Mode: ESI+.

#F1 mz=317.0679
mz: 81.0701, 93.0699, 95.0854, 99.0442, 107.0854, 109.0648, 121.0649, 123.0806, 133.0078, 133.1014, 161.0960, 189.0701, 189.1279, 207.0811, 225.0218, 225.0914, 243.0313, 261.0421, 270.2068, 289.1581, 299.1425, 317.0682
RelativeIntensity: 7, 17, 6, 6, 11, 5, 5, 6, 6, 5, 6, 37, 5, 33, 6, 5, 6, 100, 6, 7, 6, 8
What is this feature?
Fragments with one fitting formula: 133.1014 C10H13+, 123.0806 C8H11O+, 121.0649 C8H9O+, 109.0648 C7H9O+, 107.0854 C8H11+, 99.0442 C5H7O2+, 95.0854 C7H11+, 93.0699 C7H9+, 81.0701 C6H9+. Eluted at 189 s.

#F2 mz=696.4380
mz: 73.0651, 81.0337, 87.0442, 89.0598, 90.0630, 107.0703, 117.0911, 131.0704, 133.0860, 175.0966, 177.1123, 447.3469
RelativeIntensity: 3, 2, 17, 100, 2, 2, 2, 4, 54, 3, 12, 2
ann: -, -, C4H7O2+, C4H9O2+, -, -, -, C6H11O3+, C6H13O3+, -, C8H17O4+, -
What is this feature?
Likely HO-PEG15-OH, OCCOCCOCCOCCOCCOCCOCCOCCOCCOCCOCCOCCOCCOCCOCCO (C30H62O16, [M+NH4]+). Class: Organooxygen compounds. Eluted at 189 s.
Chance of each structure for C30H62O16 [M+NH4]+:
HO-PEG15-OH, OCCOCCOCCOCCOCCOCCOCCOCCOCCOCCOCCOCCOCCOCCOCCO 74%
other 26%

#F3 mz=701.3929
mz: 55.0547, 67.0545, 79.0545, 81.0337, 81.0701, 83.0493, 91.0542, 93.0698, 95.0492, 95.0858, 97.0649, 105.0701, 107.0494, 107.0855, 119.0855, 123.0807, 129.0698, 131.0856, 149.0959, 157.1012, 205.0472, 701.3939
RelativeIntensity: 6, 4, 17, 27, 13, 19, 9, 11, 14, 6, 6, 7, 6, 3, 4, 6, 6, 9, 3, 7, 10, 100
ann: C4H7+, C5H7+, C6H7+, C5H5O+, C6H9+, C5H7O+, C7H7+, C7H9+, C6H7O+, C7H11+, C6H9O+, C8H9+, C7H7O+, C8H11+, C9H11+, C8H11O+, C10H9+, C10H11+, C10H13O+, C12H13+, -, C30H62NaO16+ precursor
Identity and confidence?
[M+Na]+ of C30H62O16; a weak lead is HO-PEG15-OH, OCCOCCOCCOCCOCCOCCOCCOCCOCCOCCOCCOCCOCCOCCOCCO or something close to it. Another ion of the same compound would help confirm this. Eluted at 190 s.

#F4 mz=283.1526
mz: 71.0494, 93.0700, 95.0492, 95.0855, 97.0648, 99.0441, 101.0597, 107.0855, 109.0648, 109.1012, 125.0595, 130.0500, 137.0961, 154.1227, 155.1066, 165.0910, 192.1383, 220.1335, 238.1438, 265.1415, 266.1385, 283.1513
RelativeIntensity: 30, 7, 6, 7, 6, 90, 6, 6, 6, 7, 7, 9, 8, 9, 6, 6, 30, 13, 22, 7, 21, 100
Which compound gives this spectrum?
Fragments with one fitting formula: 155.1066 C9H15O2+, 154.1227 C9H16NO+, 137.0961 C9H13O+, 125.0595 C7H9O2+, 109.1012 C8H13+, 109.0648 C7H9O+, 107.0855 C8H11+, 101.0597 C5H9O2+, 99.0441 C5H7O2+, 97.0648 C6H9O+, 95.0855 C7H11+, 95.0492 C6H7O+, 93.0700 C7H9+, 71.0494 C4H7O+. Eluted at 190 s.

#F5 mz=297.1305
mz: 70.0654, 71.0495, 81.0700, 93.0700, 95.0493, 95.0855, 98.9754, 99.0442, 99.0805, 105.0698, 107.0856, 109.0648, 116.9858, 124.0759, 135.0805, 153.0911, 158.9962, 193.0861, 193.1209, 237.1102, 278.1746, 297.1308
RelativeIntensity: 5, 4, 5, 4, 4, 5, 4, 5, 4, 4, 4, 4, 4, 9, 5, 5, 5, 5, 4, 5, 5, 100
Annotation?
Precursor loses C2H4O2 to 237.1102. Fragments with one fitting formula: 135.0805 C9H11O+, 124.0759 C7H10NO+, 109.0648 C7H9O+, 107.0856 C8H11+, 105.0698 C8H9+, 99.0805 C6H11O+, 99.0442 C5H7O2+, 95.0855 C7H11+, 95.0493 C6H7O+, 93.0700 C7H9+, 81.0700 C6H9+, 71.0495 C4H7O+, 70.0654 C4H8N+. Commonly read as 70.0654 (proline immonium), though other structures fit. Eluted at 192 s.

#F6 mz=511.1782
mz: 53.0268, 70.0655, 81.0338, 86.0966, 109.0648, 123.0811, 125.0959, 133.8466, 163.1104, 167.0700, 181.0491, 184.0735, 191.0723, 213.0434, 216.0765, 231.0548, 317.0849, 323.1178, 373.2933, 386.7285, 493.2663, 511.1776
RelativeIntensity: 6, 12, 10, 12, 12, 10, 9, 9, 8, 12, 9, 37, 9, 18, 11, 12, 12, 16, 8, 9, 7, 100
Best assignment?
Fragments with one fitting formula: 125.0959 C8H13O+, 123.0811 C8H11O+, 109.0648 C7H9O+, 86.0966 C5H12N+, 81.0338 C5H5O+, 70.0655 C4H8N+. Commonly read as 70.0655 (proline immonium), though other structures fit. Eluted at 193 s.

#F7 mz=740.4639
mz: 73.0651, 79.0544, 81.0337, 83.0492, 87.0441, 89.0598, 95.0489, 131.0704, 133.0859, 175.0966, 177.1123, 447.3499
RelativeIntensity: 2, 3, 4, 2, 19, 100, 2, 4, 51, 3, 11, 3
ann: -, -, C5H5O+, -, C4H7O2+, C4H9O2+, -, C6H11O3+, C6H13O3+, -, C8H17O4+, -
What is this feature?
Likely HO-PEG16-OH, OCCOCCOCCOCCOCCOCCOCCOCCOCCOCCOCCOCCOCCOCCOCCOCCO (C32H66O17, [M+NH4]+). Eluted at 193 s.
Chance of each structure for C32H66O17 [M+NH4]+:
HO-PEG16-OH, OCCOCCOCCOCCOCCOCCOCCOCCOCCOCCOCCOCCOCCOCCOCCOCCO 83%
other 17%

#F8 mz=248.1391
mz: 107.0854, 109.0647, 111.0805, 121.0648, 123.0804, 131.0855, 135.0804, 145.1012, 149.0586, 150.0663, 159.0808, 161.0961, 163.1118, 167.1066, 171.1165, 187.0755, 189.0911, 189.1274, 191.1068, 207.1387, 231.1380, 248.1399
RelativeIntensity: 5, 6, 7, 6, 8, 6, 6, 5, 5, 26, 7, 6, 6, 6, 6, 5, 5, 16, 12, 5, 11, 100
ann: C8H11+, C7H9O+, C7H11O+, C8H9O+, C8H11O+, C10H11+, C9H11O+, C11H13+, C7H7N3O+•, C7H8N3O+ (loss of C6H10O), C11H11O+ (loss of C2H7N3O), C11H13O+ (loss of C2H5N3O), C11H15O+ (loss of C2H3N3O), C10H15O2+ (loss of C3H3N3), -, C12H11O2+ (loss of CH7N3), C12H13O2+ (loss of CH5N3), -, C12H15O2+ (loss of CH3N3), -, -, C13H18N3O2+ precursor
Annotation?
[M+H]+ of C13H17N3O2; best candidate, uncertain: 3,N4-4-Oxo-(2E)-nonenal-cytosine, CCCCCC(=O)Cc1cnc2cc[nH]c(=O)n12. Eluted at 193 s.
Chance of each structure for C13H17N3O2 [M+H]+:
3,N4-4-Oxo-(2E)-nonenal-cytosine, CCCCCC(=O)Cc1cnc2cc[nH]c(=O)n12 52%
2-ethyl-N-(2-oxo-1,3-dihydrobenzimidazol-5-yl)butanamide, CCC(CC)C(=O)Nc1ccc2[nH]c(=O)[nH]c2c1 4%
other 44%

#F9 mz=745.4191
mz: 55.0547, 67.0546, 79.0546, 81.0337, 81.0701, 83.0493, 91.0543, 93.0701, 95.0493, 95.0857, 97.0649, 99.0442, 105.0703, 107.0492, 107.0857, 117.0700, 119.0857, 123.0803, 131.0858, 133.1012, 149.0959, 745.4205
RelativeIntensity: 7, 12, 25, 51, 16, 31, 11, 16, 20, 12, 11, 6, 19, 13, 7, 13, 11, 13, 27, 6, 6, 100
ann: C4H7+, C5H7+, C6H7+, C5H5O+, C6H9+, C5H7O+, C7H7+, C7H9+, C6H7O+, C7H11+, C6H9O+, C5H7O2+, C8H9+, C7H7O+, C8H11+, C9H9+, C9H11+, C8H11O+, C10H11+, C10H13+, C10H13O+, C32H66NaO17+ precursor
What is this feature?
Likely HO-PEG16-OH, OCCOCCOCCOCCOCCOCCOCCOCCOCCOCCOCCOCCOCCOCCOCCOCCO (C32H66O17, [M+Na]+). Class: Organooxygen compounds. Another ion of the same compound would help confirm this. Eluted at 194 s.

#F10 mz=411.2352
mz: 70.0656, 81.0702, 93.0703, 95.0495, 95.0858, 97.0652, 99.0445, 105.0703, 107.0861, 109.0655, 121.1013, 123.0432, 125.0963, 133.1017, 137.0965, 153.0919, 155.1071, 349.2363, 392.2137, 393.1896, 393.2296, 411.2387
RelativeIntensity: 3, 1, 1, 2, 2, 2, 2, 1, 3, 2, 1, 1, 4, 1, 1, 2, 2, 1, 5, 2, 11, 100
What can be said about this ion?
Fragments with one fitting formula: 155.1071 C9H15O2+, 137.0965 C9H13O+, 133.1017 C10H13+, 125.0963 C8H13O+, 121.1013 C9H13+, 107.0861 C8H11+, 105.0703 C8H9+, 99.0445 C5H7O2+, 97.0652 C6H9O+, 95.0858 C7H11+, 95.0495 C6H7O+, 93.0703 C7H9+, 81.0702 C6H9+, 70.0656 C4H8N+. Commonly read as 70.0656 (proline immonium), though other structures fit. Eluted at 195 s.

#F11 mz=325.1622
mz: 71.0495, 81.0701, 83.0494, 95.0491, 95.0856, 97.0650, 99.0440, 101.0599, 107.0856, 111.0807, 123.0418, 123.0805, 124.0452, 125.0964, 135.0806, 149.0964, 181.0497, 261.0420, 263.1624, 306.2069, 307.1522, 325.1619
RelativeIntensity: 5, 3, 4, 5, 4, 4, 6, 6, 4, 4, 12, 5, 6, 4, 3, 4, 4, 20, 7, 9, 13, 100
ann: C4H7O+, C6H9+, C5H7O+, C6H7O+, C7H11+, C6H9O+, C5H7O2+, C5H9O2+, C8H11+, C7H11O+, C5H8NaO2+, C8H11O+, -, C8H13O+, C9H11O+, C10H13O+, -, -, C14H24NaO3+ (loss of CH2O3), -, C15H24NaO5+ (loss of H2O), C15H26NaO6+ precursor
Best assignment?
Best ion formula, uncertain: C15H26NaO6+. Eluted at 195 s.

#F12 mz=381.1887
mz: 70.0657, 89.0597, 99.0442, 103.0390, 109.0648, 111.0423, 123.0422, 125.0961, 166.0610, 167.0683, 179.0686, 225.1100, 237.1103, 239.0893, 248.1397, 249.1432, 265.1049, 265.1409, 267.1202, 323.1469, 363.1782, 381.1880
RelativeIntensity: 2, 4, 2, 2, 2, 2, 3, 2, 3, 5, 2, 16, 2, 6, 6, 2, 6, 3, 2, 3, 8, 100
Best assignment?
Precursor loses H2O to 363.1782. Fragments with one fitting formula: 125.0961 C8H13O+, 109.0648 C7H9O+, 103.0390 C4H7O3+, 99.0442 C5H7O2+, 89.0597 C4H9O2+, 70.0657 C4H8N+. Commonly read as 89.0597 (polyethylene glycol unit), though other structures fit. Eluted at 195 s.

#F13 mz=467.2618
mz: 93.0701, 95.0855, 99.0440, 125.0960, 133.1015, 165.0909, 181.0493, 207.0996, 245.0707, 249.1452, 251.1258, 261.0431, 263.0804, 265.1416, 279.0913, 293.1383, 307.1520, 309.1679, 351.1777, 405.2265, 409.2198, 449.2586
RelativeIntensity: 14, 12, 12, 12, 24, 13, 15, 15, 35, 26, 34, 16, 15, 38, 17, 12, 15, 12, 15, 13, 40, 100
ann: C7H9+, C7H11+, C5H7O2+, C8H13O+, C10H13+, C10H13O2+, C9H9O4+, C10H16NaO3+, -, -, C12H20NaO4+, -, -, C13H22NaO4+, -, -, C15H24NaO5+, C15H26NaO5+, C17H28NaO6+, -, C20H34NaO7+ (loss of C3H6O), -
Identity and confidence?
Best ion formula, uncertain: C23H40NaO8+. A better scan would help confirm this. Eluted at 195 s.

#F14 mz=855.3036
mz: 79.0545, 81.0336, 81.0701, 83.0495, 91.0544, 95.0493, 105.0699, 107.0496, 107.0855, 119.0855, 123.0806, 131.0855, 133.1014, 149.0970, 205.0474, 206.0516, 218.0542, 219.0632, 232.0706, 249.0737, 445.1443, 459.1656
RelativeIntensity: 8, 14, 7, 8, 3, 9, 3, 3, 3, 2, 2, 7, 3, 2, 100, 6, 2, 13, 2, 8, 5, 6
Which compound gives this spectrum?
Fragments with one fitting formula: 131.0855 C10H11+, 95.0493 C6H7O+, 83.0495 C5H7O+, 81.0701 C6H9+, 81.0336 C5H5O+, 79.0545 C6H7+. Eluted at 195 s.

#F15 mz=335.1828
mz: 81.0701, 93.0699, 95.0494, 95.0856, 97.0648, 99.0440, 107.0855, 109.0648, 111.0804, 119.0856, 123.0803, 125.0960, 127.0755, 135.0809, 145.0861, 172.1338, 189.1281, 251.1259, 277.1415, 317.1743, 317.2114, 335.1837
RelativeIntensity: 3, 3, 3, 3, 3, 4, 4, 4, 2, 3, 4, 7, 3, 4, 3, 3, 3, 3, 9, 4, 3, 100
ann: C6H9+, C7H9+, C6H7O+, C7H11+, C6H9O+, C5H7O2+, C8H11+, C7H9O+, C7H11O+, C9H11+, C8H11O+, C8H13O+, C7H11O2+, C9H11O+, C7H13O3+, -, C13H17O+, C12H20NaO4+ (loss of C5H8O), C14H22NaO4+ (loss of C3H6O), -, -, C17H28NaO5+ precursor
Identity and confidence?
Ion C17H28NaO5+, likely [M+Na]+ of C17H28O5; structure open. Eluted at 196 s.

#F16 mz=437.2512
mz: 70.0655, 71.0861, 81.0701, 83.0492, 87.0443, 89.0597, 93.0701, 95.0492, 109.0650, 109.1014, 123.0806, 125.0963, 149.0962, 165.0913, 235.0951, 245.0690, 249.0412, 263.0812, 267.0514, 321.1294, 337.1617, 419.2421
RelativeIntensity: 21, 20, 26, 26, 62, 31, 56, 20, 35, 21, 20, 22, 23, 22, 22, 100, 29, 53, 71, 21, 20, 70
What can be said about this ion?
Precursor loses H2O to 419.2421. Fragments with one fitting formula: 165.0913 C10H13O2+, 149.0962 C10H13O+, 125.0963 C8H13O+, 123.0806 C8H11O+, 109.1014 C8H13+, 109.0650 C7H9O+, 95.0492 C6H7O+, 93.0701 C7H9+, 89.0597 C4H9O2+, 87.0443 C4H7O2+, 83.0492 C5H7O+, 81.0701 C6H9+, 71.0861 C5H11+, 70.0655 C4H8N+. Commonly read as 89.0597 (polyethylene glycol unit), 70.0655 (proline immonium), though other structures fit. Eluted at 196 s.

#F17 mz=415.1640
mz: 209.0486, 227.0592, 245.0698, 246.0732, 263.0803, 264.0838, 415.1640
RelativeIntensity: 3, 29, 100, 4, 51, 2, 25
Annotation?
Not annotated. Eluted at 196 s.

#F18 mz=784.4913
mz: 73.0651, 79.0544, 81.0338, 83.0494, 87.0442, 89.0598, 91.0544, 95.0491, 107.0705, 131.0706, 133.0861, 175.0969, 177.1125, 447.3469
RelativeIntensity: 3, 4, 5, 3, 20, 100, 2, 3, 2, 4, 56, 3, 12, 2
ann: -, -, C5H5O+, -, C4H7O2+, C4H9O2+, -, -, -, C6H11O3+, C6H13O3+, -, C8H17O4+, -
Which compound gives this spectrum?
Likely HO-PEG17-OH, OCCOCCOCCOCCOCCOCCOCCOCCOCCOCCOCCOCCOCCOCCOCCOCCOCCO (C34H70O18, [M+NH4]+). Class: Organooxygen compounds. Eluted at 197 s.
Chance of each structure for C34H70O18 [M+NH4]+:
HO-PEG17-OH, OCCOCCOCCOCCOCCOCCOCCOCCOCCOCCOCCOCCOCCOCCOCCOCCOCCO 86%
other 14%

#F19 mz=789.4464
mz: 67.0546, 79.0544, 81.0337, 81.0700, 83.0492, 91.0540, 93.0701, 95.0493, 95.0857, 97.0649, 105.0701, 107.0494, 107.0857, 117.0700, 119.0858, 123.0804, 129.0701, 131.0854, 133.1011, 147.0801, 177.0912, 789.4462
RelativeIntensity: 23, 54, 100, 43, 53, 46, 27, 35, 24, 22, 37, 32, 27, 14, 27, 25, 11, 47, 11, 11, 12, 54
ann: C5H7+, C6H7+, C5H5O+, C6H9+, C5H7O+, C7H7+, C7H9+, C6H7O+, C7H11+, C6H9O+, C8H9+, C7H7O+, C8H11+, C9H9+, C9H11+, C8H11O+, C10H9+, C10H11+, C10H13+, C10H11O+, C11H13O2+, C34H70NaO18+ precursor
Annotation?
[M+Na]+ of C34H70O18; best candidate, uncertain: HO-PEG17-OH, OCCOCCOCCOCCOCCOCCOCCOCCOCCOCCOCCOCCOCCOCCOCCOCCOCCO. Another ion of the same compound would help confirm this. Eluted at 198 s.

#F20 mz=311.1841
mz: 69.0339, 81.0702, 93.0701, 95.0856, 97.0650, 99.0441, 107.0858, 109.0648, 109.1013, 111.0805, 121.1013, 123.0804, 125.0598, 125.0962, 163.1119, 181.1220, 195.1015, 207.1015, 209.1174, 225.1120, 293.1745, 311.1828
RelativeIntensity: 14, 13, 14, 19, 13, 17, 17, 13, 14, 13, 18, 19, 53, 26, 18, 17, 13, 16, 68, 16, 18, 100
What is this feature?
Likely calcium adduct ion: CaC11H31N2O5+. Eluted at 198 s.

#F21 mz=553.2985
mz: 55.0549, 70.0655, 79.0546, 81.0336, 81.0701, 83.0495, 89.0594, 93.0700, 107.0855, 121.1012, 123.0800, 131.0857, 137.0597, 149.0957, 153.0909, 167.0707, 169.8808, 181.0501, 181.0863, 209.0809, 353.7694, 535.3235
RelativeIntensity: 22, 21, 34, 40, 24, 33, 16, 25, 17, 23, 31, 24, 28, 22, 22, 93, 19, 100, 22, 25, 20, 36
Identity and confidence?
Fragments with one fitting formula: 167.0707 C9H11O3+, 131.0857 C10H11+, 121.1012 C9H13+, 107.0855 C8H11+, 93.0700 C7H9+, 89.0594 C4H9O2+, 83.0495 C5H7O+, 81.0701 C6H9+, 81.0336 C5H5O+, 79.0546 C6H7+, 70.0655 C4H8N+. Commonly read as 89.0594 (polyethylene glycol unit), 70.0655 (proline immonium), though other structures fit. Eluted at 199 s.

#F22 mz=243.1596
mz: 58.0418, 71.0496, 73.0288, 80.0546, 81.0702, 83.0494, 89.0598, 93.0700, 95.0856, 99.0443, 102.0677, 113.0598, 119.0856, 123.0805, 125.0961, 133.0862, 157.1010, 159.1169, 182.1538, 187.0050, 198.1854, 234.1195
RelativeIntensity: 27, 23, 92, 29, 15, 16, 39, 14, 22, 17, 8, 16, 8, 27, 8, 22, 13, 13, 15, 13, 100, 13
ann: -, C4H7O+, C3H5O2+, -, C6H9+, C5H7O+, C4H9O2+, C7H9+, C7H11+, C5H7O2+, -, C6H9O2+, C9H11+, C8H11O+, C8H13O+, C6H13O3+, C12H13+ (loss of CH10O4), C12H15+ (loss of CH8O4), -, -, -, -
Annotation?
Best ion formula, uncertain: C13H23O4+. Another ion of the same compound would help confirm this. Eluted at 199 s.

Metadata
Instrument: Q Exactive
Study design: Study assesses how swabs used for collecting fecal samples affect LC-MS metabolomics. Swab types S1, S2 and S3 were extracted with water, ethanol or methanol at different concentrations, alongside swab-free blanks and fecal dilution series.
Sample: method: C18 RP-UHPLC Q Exactive positive; run type: blank
Project: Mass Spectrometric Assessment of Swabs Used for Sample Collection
